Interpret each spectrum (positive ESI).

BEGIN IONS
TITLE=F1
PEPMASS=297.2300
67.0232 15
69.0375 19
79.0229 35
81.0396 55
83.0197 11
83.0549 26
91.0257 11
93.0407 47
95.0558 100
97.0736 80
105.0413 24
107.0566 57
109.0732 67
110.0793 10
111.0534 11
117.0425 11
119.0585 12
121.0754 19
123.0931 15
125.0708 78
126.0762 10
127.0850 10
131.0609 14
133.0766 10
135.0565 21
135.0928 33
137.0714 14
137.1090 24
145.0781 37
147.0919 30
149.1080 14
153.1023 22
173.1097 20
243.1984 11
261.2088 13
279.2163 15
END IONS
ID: Neutral losses: 2 H2O to 261.2088, 3 H2O to 243.1984. By mass alone: 153.1023 C8H13N2O+, 147.0919 C9H11N2+, 137.0714 C7H9N2O+, 121.0754 C7H9N2+. Eluted at 326 s.

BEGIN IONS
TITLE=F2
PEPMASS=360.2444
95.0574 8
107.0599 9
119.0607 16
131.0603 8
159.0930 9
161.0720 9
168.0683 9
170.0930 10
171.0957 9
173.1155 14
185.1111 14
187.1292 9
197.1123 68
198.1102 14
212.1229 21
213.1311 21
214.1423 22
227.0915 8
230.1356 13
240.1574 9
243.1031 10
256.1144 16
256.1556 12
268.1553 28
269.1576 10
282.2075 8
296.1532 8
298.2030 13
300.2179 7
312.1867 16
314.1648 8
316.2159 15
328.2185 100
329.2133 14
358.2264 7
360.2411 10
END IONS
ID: Neutral losses: CH4O to 328.2185. By mass alone: 131.0603 C8H7N2+, 119.0607 C7H7N2+, 107.0599 C6H7N2+. Eluted at 326 s.

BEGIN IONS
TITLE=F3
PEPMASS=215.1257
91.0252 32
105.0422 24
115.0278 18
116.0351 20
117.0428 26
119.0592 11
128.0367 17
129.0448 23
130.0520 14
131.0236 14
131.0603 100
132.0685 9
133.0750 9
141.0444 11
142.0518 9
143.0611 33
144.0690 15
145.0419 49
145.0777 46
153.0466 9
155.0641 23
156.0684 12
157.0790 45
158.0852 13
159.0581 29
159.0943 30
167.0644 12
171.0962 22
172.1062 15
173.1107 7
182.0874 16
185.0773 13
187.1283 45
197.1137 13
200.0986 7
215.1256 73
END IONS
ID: Neutral losses: H2O to 197.1137. Eluted at 328 s.

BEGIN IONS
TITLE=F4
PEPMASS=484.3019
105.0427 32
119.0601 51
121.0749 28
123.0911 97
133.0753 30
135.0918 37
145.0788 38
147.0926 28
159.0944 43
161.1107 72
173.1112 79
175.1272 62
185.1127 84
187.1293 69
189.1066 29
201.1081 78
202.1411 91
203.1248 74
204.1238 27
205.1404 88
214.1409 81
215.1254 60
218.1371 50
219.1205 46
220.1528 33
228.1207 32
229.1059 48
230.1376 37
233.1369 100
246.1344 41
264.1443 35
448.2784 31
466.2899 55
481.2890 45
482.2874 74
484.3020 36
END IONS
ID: Neutral losses: H2O to 466.2899, 2 H2O to 448.2784. By mass alone: 135.0918 C8H11N2+, 133.0753 C8H9N2+, 123.0911 C7H11N2+, 119.0601 C7H7N2+. Eluted at 329 s.

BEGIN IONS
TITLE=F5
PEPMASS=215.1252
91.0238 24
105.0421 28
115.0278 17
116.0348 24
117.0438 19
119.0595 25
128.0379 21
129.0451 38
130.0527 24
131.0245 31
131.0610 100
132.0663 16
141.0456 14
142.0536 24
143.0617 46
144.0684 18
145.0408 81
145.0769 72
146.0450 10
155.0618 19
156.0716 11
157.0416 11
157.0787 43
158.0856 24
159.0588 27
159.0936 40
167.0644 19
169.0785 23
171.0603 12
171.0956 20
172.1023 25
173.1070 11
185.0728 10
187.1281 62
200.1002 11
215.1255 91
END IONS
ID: By mass alone: 119.0595 C7H7N2+. Eluted at 331 s.

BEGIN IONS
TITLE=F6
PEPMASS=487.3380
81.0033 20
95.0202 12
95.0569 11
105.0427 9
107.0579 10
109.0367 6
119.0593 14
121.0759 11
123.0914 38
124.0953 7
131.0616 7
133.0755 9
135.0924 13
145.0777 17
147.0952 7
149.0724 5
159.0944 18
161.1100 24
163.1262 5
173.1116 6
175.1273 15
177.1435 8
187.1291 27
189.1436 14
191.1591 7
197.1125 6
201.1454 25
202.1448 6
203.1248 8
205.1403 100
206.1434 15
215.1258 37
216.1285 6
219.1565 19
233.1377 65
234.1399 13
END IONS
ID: By mass alone: 133.0755 C8H9N2+, 123.0914 C7H11N2+, 121.0759 C7H9N2+. Eluted at 332 s.

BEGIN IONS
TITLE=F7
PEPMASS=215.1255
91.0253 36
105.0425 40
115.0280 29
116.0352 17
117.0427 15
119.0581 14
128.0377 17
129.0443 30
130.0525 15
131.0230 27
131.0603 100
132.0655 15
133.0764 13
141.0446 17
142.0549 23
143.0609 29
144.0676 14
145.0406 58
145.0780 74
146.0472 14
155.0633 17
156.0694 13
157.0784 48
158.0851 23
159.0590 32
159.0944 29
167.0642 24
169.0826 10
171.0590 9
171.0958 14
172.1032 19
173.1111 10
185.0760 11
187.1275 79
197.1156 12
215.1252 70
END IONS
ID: Neutral losses: H2O to 197.1156. By mass alone: 133.0764 C8H9N2+. Eluted at 332 s.

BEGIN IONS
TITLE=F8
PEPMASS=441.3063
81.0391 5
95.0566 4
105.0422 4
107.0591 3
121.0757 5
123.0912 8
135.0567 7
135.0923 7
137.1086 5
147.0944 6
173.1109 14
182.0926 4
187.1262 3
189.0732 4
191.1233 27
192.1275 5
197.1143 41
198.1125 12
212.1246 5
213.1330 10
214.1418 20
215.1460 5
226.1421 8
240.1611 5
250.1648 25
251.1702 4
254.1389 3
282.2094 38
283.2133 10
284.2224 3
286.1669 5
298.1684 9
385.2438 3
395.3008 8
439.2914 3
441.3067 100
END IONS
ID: Neutral losses: CH2O2 to 395.3008. By mass alone: 123.0912 C7H11N2+, 121.0757 C7H9N2+. Eluted at 333 s.

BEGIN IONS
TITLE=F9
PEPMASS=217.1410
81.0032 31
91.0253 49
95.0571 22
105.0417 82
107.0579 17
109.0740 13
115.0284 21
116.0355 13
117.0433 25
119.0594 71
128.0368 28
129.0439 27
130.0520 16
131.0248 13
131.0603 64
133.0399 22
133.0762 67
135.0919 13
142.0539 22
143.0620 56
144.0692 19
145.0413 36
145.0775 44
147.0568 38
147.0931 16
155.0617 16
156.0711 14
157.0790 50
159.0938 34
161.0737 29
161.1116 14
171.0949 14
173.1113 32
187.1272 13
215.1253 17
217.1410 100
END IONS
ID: By mass alone: 135.0919 C8H11N2+. Eluted at 337 s.

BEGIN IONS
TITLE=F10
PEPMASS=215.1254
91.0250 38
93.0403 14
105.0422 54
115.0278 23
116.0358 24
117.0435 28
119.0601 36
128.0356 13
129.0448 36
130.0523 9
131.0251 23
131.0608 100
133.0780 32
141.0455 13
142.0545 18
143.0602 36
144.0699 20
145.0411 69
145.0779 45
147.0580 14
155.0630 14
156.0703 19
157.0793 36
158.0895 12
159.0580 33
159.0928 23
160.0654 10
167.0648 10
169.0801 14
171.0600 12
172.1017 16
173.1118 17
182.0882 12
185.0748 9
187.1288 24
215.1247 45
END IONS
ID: By mass alone: 119.0601 C7H7N2+. Eluted at 338 s.

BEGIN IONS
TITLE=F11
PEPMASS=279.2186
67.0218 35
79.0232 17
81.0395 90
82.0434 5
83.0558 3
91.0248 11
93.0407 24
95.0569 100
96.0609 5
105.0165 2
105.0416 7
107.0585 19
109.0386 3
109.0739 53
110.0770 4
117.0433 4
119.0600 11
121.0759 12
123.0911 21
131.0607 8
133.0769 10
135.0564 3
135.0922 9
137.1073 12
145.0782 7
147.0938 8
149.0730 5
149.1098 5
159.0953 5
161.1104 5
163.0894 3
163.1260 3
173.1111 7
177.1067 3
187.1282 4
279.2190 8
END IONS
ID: By mass alone: 137.1073 C8H13N2+, 123.0911 C7H11N2+, 121.0759 C7H9N2+, 119.0600 C7H7N2+. Eluted at 346 s.

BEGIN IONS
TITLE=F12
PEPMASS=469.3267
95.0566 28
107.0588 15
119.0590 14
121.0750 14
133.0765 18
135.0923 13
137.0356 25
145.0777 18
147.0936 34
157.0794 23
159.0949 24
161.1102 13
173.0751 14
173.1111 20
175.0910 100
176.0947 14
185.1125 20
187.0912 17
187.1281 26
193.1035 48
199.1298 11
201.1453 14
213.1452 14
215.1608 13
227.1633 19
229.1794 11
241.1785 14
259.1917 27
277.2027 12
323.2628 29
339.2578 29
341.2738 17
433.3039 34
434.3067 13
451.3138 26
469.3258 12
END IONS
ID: Neutral losses: H2O to 451.3138, 2 H2O to 433.3039. By mass alone: 133.0765 C8H9N2+. Eluted at 352 s.

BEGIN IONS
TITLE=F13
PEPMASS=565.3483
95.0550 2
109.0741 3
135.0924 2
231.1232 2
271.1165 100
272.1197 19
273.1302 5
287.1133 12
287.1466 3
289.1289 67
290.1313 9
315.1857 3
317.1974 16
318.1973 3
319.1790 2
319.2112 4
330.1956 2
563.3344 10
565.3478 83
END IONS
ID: Formula candidates: C30H49N2O8+, score 0.11. Eluted at 364 s.

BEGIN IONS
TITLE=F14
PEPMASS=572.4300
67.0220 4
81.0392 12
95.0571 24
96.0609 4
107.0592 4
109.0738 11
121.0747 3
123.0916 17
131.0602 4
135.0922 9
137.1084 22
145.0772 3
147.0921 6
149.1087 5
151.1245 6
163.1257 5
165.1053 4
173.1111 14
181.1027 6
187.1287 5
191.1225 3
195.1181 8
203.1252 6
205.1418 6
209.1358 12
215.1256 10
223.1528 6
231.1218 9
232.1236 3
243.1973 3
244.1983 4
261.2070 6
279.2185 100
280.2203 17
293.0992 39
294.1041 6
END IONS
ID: By mass alone: 147.0921 C9H11N2+, 135.0922 C8H11N2+, 123.0916 C7H11N2+. Eluted at 386 s.

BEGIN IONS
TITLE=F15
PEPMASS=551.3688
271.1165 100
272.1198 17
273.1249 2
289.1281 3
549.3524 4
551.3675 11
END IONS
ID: Formula candidates: C30H51N2O7+, score 0.13. Eluted at 399 s.

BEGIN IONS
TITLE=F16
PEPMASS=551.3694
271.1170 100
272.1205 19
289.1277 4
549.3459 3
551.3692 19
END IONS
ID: Formula candidates: C30H51N2O7+, score 0.26. Eluted at 402 s.

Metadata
Organism: Russula americana or rhodocephala
MS platform: impact HD
Sample: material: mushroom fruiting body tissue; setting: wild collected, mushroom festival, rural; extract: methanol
Project: Mount Pisgah Mushrooms 2019 Samples
